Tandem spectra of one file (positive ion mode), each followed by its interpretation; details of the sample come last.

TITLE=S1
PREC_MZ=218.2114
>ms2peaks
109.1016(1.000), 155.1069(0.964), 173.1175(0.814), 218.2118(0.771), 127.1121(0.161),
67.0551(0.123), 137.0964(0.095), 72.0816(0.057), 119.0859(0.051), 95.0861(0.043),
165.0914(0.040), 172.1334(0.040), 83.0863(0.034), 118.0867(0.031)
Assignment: Best ion formula, uncertain: C12H28NO2+. Some main peaks are unassigned, so the spectrum may be mixed. Observed at 635 s.

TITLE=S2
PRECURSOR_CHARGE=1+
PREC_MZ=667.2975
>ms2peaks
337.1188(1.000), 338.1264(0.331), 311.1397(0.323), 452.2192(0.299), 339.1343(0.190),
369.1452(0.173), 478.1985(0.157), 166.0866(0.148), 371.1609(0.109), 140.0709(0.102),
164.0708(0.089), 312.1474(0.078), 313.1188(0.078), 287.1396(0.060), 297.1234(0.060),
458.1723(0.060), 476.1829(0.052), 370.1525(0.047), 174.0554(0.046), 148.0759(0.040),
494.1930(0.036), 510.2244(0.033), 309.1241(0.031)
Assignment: Best ion formula, uncertain: C34H43N4O10+. Estimated probability 0.72. Observed at 636 s.
Annotated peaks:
  140.0709 C7H10NO2+
  164.0708 C9H10NO2+
  166.0866 C9H12NO2+
  174.0554 C10H8NO2+
  287.1396 C16H19N2O3+
  297.1234 C17H17N2O3+
  311.1397 C18H19N2O3+
  313.1188 C17H17N2O4+
  337.1188 C19H17N2O4+
  338.1264 C16H20NO7+
  339.1343 C19H19N2O4+
  369.1452 C20H21N2O5+
  370.1525 C17H24NO8+
  371.1609 C20H23N2O5+
  452.2192 C25H30N3O5+
  458.1723 C26H24N3O5+
  476.1829 C26H26N3O6+
  478.1985 C26H28N3O6+

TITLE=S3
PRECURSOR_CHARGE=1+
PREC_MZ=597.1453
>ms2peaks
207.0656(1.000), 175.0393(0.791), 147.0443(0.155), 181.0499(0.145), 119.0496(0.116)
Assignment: Best ion formula, uncertain: C26H29O16+. Likely class: Organooxygen compounds. Estimated probability 0.79. Observed at 637 s.
Annotated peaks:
  119.0496 C8H7O+
  147.0443 C9H7O2+
  175.0393 C10H7O3+
  181.0499 C9H9O4+
  207.0656 C11H11O4+

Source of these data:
Organism or sample type: Mus musculus
MS platform: Q-Exactive
Study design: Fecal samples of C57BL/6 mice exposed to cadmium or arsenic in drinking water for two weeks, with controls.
Method: nanoLC Q-Exactive positive DDA
Strain: C57BL/6
Medium: drinking water
Material: feces
Time: 2 weeks exposure
Project: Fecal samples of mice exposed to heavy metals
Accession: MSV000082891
